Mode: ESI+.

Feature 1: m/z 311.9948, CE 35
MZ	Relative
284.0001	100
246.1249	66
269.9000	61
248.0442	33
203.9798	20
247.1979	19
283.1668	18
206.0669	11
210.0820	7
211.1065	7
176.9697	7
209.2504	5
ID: Reads as metal adduct ion. This scan alone may not settle the call. Eluted at 5.5 min.

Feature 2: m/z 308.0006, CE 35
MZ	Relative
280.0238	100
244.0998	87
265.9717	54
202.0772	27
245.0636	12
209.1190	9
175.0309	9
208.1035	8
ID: Reads as inorganic or metal-containing ion. This scan alone may not settle the call. Eluted at 5.6 min.

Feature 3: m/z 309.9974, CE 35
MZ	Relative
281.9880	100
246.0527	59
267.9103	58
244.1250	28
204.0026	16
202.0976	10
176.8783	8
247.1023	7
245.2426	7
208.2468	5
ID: Reads as inorganic or metal-containing ion. This scan alone may not settle the call. Eluted at 5.6 min.

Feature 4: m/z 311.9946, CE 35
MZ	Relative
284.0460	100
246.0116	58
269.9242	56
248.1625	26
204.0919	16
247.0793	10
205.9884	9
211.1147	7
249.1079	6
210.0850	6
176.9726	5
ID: Reads as metal adduct ion. This scan alone may not settle the call. Eluted at 5.6 min.

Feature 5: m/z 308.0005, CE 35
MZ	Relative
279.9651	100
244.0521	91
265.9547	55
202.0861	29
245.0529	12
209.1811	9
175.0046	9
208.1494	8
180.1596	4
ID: Reads as inorganic or metal-containing ion. This scan alone may not settle the call. Eluted at 5.6 min.

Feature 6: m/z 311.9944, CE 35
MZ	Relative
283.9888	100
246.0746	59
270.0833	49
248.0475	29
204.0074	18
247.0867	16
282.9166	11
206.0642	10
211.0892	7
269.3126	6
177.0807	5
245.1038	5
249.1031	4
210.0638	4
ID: Reads as metal adduct ion. This scan alone may not settle the call. Eluted at 5.6 min.

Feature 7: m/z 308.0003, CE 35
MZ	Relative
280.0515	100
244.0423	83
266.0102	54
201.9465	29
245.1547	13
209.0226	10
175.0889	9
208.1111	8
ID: Reads as inorganic or metal-containing ion. This scan alone may not settle the call. Eluted at 5.6 min.

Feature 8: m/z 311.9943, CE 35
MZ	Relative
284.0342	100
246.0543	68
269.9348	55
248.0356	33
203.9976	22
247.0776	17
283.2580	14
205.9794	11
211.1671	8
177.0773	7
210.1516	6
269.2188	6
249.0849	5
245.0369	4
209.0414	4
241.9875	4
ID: Reads as metal adduct ion. This scan alone may not settle the call. Eluted at 5.6 min.

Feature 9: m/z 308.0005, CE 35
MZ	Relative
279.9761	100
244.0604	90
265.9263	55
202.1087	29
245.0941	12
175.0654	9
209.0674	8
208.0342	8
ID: Reads as inorganic or metal-containing ion. Eluted at 5.7 min.

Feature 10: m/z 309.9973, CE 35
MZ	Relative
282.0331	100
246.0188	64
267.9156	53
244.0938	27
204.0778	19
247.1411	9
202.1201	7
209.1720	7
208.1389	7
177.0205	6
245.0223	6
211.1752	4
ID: Reads as inorganic or metal-containing ion. This scan alone may not settle the call. Eluted at 5.7 min.

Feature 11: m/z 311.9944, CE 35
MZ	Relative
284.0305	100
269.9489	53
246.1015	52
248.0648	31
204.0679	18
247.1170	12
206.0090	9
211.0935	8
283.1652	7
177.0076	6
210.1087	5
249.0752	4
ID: Reads as metal adduct ion. This scan alone may not settle the call. Eluted at 5.7 min.

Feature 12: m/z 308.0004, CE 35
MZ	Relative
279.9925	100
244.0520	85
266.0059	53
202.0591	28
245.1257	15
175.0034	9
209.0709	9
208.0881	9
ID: Reads as inorganic or metal-containing ion. This scan alone may not settle the call. Eluted at 5.7 min.

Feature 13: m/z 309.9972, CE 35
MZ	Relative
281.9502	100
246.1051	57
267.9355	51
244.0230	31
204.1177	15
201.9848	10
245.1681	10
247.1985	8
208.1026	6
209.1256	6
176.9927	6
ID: Reads as inorganic or metal-containing ion. This scan alone may not settle the call. Eluted at 5.7 min.

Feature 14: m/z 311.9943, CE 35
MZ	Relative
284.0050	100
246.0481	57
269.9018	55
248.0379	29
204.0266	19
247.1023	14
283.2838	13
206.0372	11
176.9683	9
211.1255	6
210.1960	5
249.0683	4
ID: Reads as metal adduct ion. This scan alone may not settle the call. Eluted at 5.7 min.

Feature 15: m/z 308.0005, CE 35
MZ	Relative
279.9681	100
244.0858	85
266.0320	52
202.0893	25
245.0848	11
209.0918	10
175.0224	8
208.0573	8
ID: Reads as inorganic or metal-containing ion. This scan alone may not settle the call. Eluted at 5.7 min.

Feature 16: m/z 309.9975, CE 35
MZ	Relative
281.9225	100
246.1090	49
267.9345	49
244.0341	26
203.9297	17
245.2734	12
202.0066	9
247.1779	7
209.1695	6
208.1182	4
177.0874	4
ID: Reads as inorganic or metal-containing ion. This scan alone may not settle the call. Eluted at 5.7 min.

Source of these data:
Source given for the study: Brassica oleracea var. capitata
Mass spectrometer: LTQ-FT (Thermo Fisher Scientific)
Sample metadata: cultivar: Kinkei201gou; organism: Brassica oleracea var. capitata; tissue: leaf
Title: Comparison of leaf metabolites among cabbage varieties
